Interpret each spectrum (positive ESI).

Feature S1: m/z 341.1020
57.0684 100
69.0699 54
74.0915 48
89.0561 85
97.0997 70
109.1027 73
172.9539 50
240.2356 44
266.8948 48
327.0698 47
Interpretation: Small ions: 69.0699 C5H9+. Elutes at 1592 s.

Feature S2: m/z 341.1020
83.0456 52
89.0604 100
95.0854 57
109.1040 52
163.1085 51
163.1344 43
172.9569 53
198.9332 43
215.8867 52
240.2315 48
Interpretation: Small ions: 95.0854 C7H11+, 89.0604 C4H9O2+. Elutes at 1596 s.

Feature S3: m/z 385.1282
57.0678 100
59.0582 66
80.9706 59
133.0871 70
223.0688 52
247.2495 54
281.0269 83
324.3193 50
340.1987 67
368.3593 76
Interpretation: Best ion formula, uncertain: C21H21O7+. Some main peaks are unassigned, so the spectrum may be mixed. Elutes at 1599 s.

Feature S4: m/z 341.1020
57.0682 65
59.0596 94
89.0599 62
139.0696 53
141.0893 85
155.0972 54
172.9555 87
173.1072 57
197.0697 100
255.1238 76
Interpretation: Best ion formula, uncertain: C19H17O6+. This spectrum alone may not be enough to confirm it. Some main peaks are unassigned, so the spectrum may be mixed. Elutes at 1600 s.

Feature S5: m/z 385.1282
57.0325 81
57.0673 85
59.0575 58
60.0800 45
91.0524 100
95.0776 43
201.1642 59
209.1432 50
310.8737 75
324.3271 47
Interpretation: Small ions: 60.0800 C3H10N+, 57.0325 C3H5O+. Elutes at 1602 s.

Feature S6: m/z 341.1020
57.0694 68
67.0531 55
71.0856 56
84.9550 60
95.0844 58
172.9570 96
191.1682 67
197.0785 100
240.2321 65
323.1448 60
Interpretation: Small ions: 95.0844 C7H11+, 71.0856 C5H11+, 57.0694 C4H9+. Elutes at 1603 s.

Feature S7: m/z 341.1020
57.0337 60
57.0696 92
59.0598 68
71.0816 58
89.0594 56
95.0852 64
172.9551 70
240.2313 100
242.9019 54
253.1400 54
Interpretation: Small ions: 95.0852 C7H11+, 89.0594 C4H9O2+, 59.0598 C2H7N2+, 57.0696 C4H9+, 57.0337 C3H5O+. Elutes at 1607 s.

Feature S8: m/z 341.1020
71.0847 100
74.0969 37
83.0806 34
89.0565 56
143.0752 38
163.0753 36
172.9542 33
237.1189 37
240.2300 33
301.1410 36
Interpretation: Small ions: 74.0969 C4H12N+, 71.0847 C5H11+. Elutes at 1610 s.

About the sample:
Source: Homo sapiens
MS platform: 6520 Quadrupole Time-of-Flight LC/MS
Study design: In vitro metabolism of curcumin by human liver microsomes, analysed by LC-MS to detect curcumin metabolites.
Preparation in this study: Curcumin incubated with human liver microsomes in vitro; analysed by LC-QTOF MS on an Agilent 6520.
Sample: treatment: curcumin; material: human liver microsomes; setting: in vitro incubation
Project: curcumin metabolite by human liver microsomes in vitro
Keywords: curcumin, metabolite
